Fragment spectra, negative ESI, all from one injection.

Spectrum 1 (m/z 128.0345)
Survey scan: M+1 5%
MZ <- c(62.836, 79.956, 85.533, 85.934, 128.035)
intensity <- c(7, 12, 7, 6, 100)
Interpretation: Ion formula C5H6NO3-; adduct and structure open. A better scan would help confirm this. Elutes at 0.9 min. Energy setting: 57.

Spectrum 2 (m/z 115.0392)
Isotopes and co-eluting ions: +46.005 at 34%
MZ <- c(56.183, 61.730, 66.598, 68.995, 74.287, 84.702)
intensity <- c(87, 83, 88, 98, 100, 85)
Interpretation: Ion formula C5H7O3-; adduct and structure open. A better scan would help confirm this. Some main peaks are unassigned, so the spectrum may be mixed. Elutes at 0.9 min. Energy setting: 57.

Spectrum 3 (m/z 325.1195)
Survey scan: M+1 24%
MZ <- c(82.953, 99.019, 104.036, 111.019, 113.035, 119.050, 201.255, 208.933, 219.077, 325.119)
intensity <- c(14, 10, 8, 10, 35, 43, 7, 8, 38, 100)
ion <- c(NA, "C3H3N2O2-", "C3H6NO3-", "C4H3N2O2-", "C4H5N2O2-", "C8H7O-", NA, NA, "C11H11N2O3-", "C18H17N2O4- (precursor)")
Interpretation: [M-H]- of C18H18N2O4; probably O=C1NC(Cc2ccc(O)cc2)C(=O)NC1Cc1ccc(O)cc1 or a near isomer. Likely class: Carboxylic acids and derivatives. (p = 0.81). Elutes at 0.9 min. Energy setting: 57.
Chance of each structure for C18H18N2O4 [M-H]-: 0.81 O=C1NC(Cc2ccc(O)cc2)C(=O)NC1Cc1ccc(O)cc1 | 0.19 other

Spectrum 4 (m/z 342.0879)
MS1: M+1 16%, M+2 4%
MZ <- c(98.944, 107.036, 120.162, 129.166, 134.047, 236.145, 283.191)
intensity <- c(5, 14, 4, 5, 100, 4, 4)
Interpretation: [M+HCOO]- of C11H15N5O3S; best candidate, uncertain: 5'-methylthioadenosine, CSCC1OC(n2cnc3c(N)ncnc32)C(O)C1O. (p = 0.53). Elutes at 0.9 min. Energy setting: 57.
Chance of each structure for C11H15N5O3S [M+HCOO]-: 0.53 5'-methylthioadenosine, CSCC1OC(n2cnc3c(N)ncnc32)C(O)C1O | 0.47 other

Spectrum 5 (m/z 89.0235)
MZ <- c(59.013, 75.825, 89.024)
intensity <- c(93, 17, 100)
ion <- c("C2H3O2- (CH2O lost)", NA, "C3H5O3- (precursor)")
Interpretation: Likely formula C3H6O3 ([M-H]-, ion C3H5O3-). A better scan would help confirm this. (p = 0.74). Elutes at 0.9 min. Energy setting: 57.
Chance of each structure for C3H6O3 [M-H]-: 0.05 3-hydroxypropionic acid, O=C(O)CCO | 0.03 Methoxyacetic acid, COCC(=O)O | 0.03 3-(hydroxymethyl)oxiran-2-ol, OCC1OC1O | 0.89 other

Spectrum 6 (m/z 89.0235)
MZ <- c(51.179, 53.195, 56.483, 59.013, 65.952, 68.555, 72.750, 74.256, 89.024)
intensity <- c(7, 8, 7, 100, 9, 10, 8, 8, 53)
ion <- c(NA, NA, NA, "C2H3O2- (CH2O lost)", NA, NA, NA, NA, "C3H5O3- (precursor)")
Interpretation: Ion formula probably C3H5O3-. May be an in-source fragment. (p = 0.86). Elutes at 0.8 min. Energy setting: 57.

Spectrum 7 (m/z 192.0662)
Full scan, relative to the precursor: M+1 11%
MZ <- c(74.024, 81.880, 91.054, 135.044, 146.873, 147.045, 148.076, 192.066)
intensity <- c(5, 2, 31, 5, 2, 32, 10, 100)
ion <- c("C2H4NO2- glycinate", NA, "C7H7- from *Cc1ccccc1", "C8H7O2- (C2H3NO lost)", NA, "C9H7O2- (CH3NO lost)", "C9H10NO- (CO2 lost)", "C10H10NO3- (precursor)")
Interpretation: Likely N-Formyl-phenylalanine, O=CNC(Cc1ccccc1)C(=O)O (C10H11NO3, [M-H]-). Likely class: Carboxylic acids and derivatives. (p = 0.79). Elutes at 0.8 min. Energy setting: 57.
Chance of each structure for C10H11NO3 [M-H]-: 0.79 N-Formyl-phenylalanine, O=CNC(Cc1ccccc1)C(=O)O | 0.21 other

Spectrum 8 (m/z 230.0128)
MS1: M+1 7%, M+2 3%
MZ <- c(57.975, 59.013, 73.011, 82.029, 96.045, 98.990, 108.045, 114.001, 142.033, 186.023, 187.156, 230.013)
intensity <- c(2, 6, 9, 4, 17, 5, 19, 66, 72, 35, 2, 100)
ion <- c(NA, "C2H3O2-", "C3H5S-", "C4H4NO-", "C5H6NO-", "C4H3OS-", "C6H6NO-", "C4H4NOS-", "C6H8NOS- (C2O4 lost)", "C7H8NO3S- (CO2 lost)", NA, "C8H8NO5S- (precursor)")
Interpretation: [M-H]- of C8H9NO5S; best candidate, uncertain: O=C(O)C1CSC2(C(=O)O)CCC(=O)N12. (p = 0.54). Elutes at 0.8 min. Energy setting: 57.
Chance of each structure for C8H9NO5S [M-H]-: 0.54 O=C(O)C1CSC2(C(=O)O)CCC(=O)N12 | 0.46 other

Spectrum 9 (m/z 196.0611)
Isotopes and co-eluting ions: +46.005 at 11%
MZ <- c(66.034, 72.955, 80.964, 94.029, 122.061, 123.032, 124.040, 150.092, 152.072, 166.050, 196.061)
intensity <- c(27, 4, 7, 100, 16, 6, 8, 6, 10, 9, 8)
ion <- c("C4H4N-", NA, NA, "C5H4NO-", "C7H8NO- (H3NaO3 lost)", NA, "C6H6NO2- (CH5NaO2 lost)", NA, NA, NA, NA)
Interpretation: Likely formula C7H13NO4 ([M+Na-2H]-, ion C7H11NNaO4-). Another ion of the same compound would help confirm this. (p = 0.80). Elutes at 0.8 min. Energy setting: 57.

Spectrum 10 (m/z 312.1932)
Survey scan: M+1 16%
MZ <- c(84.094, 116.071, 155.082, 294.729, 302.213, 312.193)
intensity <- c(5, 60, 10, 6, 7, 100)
ion <- c(NA, "C5H10NO2-", "C7H11N2O2-", NA, NA, "C15H26N3O4- (precursor)")
Interpretation: Ion formula probably C15H26N3O4-. A better scan would help confirm this. (p = 0.79). Elutes at 0.8 min. Energy setting: 57.
Chance of each structure for C15H27N3O4 [M-H]-: 0.05 CC(C)C(NC(=O)CCCCCC1NC(=O)NC1C)C(=O)O (in silico) | 0.05 Pro-Val-Val, CC(C)C(NC(=O)C(NC(=O)C1CCCN1)C(C)C)C(=O)O | 0.04 Val-Pro-Val, CC(C)C(N)C(=O)N1CCCC1C(=O)NC(C(=O)O)C(C)C | 0.86 other

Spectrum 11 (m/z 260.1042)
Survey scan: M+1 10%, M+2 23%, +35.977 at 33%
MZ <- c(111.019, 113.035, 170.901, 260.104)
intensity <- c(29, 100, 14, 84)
ion <- c("C4H3N2O2-", "C4H5N2O2-", NA, "C13H14N3O3- (precursor)")
Interpretation: Likely formula C13H15N3O3 ([M-H]-, ion C13H14N3O3-). (p = 0.79). Elutes at 0.9 min. Energy setting: 57.

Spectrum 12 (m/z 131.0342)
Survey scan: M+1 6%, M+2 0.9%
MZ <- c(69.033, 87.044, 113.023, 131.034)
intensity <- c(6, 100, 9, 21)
ion <- c("C4H5O- (CH2O3 lost)", "C4H7O2- (CO2 lost)", "C5H5O3- (H2O lost)", "C5H7O4- (precursor)")
Interpretation: [M-H]- of C5H8O4; best candidate, uncertain: Glutaric acid, O=C(O)CCCC(=O)O. (p = 0.65). Elutes at 0.8 min. Energy setting: 57.
Chance of each structure for C5H8O4 [M-H]-: 0.65 Glutaric acid, O=C(O)CCCC(=O)O | 0.04 Methylsuccinic acid, CC(CC(=O)O)C(=O)O | 0.03 2-hydroxy-2-methyl-3-oxobutanoic acid, CC(=O)C(C)(O)C(=O)O | 0.28 other

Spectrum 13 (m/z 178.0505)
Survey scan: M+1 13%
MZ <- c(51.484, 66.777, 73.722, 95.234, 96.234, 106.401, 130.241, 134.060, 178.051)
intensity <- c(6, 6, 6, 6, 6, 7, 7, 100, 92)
ion <- c(NA, NA, NA, NA, NA, NA, NA, "C8H8NO- (CO2 lost)", "C9H8NO3- (precursor)")
Interpretation: Likely formula C9H9NO3 ([M-H]-, ion C9H8NO3-). A better scan would help confirm this. (p = 0.91). Elutes at 0.8 min. Energy setting: 57.
Chance of each structure for C9H9NO3 [M-H]-: 0.32 4-Acetamidobenzoic acid, CC(=O)Nc1ccc(C(=O)O)cc1 | 0.05 Hippuric acid, O=C(O)CNC(=O)c1ccccc1 | 0.63 other

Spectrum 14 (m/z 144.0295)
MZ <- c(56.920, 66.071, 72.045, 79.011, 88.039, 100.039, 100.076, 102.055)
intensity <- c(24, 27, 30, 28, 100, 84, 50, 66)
ion <- c(NA, NA, "C3H6NO- (C2O3 lost)", NA, "C3H6NO2- (C2O2 lost)", "C4H6NO2- (CO2 lost)", NA, NA)
Interpretation: Ion formula probably C5H6NO4-. (p = 0.52) The spectrum may be mixed. Elutes at 0.9 min. Energy setting: 57.
Chance of each structure for C5H7NO4 [M-H]-: 0.49 2-(oxaldehydoylamino)propanoic acid, CC(NC(=O)C=O)C(=O)O | 0.51 other

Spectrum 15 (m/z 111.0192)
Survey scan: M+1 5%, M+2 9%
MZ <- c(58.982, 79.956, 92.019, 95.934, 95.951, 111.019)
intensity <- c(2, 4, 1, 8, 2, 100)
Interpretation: Ion formula probably C4H3N2O2-. Elutes at 0.8 min. Energy setting: 57.

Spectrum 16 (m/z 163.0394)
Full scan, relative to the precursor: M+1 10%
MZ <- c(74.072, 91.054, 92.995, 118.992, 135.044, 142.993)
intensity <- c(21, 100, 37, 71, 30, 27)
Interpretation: Likely formula C9H8O3 ([M-H]-, ion C9H7O3-). Elutes at 0.8 min. Energy setting: 57.

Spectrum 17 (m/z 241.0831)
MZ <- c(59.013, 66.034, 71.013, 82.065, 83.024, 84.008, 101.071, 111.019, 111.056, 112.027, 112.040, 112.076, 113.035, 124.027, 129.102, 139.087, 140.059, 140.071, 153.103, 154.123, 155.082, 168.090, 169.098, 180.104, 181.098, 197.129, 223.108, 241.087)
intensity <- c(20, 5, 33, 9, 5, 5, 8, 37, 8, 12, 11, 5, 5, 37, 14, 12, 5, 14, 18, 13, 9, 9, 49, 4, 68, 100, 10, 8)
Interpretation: Ion formula probably C8H18O6P-. Another ion of the same compound would help confirm this. The spectrum may be mixed. Elutes at 0.9 min. Energy setting: 57.

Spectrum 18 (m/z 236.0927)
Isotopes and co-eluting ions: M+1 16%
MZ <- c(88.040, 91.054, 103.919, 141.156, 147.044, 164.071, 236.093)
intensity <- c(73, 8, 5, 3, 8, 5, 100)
ion <- c("C3H6NO2-", "C7H7-", NA, NA, "C9H7O2- (C3H7NO2 lost)", "C9H10NO2- (C3H4O2 lost)", "C12H14NO4- (precursor)")
Interpretation: [M-H]- of C12H15NO4; probably N-lactoyl-phenylalanine, CC(O)C(=O)NC(Cc1ccccc1)C(=O)O or a near isomer. Likely class: Carboxylic acids and derivatives. (p = 0.73). Elutes at 0.8 min. Energy setting: 57.
Chance of each structure for C12H15NO4 [M-H]-: 0.48 N-lactoyl-phenylalanine, CC(O)C(=O)NC(Cc1ccccc1)C(=O)O | 0.11 1-carboxyethylphenylalanine, CC(NC(Cc1ccccc1)C(=O)O)C(=O)O | 0.03 2-[(2-methoxyacetyl)amino]-3-phenylpropanoic acid, COCC(=O)NC(Cc1ccccc1)C(=O)O | 0.38 other

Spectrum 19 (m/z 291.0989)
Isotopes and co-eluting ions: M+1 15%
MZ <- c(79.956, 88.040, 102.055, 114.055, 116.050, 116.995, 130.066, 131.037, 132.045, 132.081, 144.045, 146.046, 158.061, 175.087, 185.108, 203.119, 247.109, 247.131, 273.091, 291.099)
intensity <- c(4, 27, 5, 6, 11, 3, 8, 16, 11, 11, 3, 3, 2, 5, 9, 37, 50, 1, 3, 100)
ion <- c(NA, "C3H6NO2-", "C4H8NO2-", "C5H8NO2-", "C8H6N-", "C2HN2O4-", "C9H8N-", NA, "C8H6NO-", "C9H10N-", "C9H6NO-", "C5H8NO4-", NA, "C10H11N2O-", "C12H13N2-", "C12H15N2O- (C2O4 lost)", "C13H15N2O3- (CO2 lost)", NA, NA, "C14H15N2O5- (precursor)")
Interpretation: Ion formula probably C14H15N2O5-. (p = 0.56). Elutes at 0.8 min. Energy setting: 57.

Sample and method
Instrument: Thermo Q Exactive HF hybrid Orbitrap
Material: bacterial growth medium
Treatment: Nizatidine
Run type: medium control
Dose: 20 µM
Medium: Brain Heart Infusion
Dataset: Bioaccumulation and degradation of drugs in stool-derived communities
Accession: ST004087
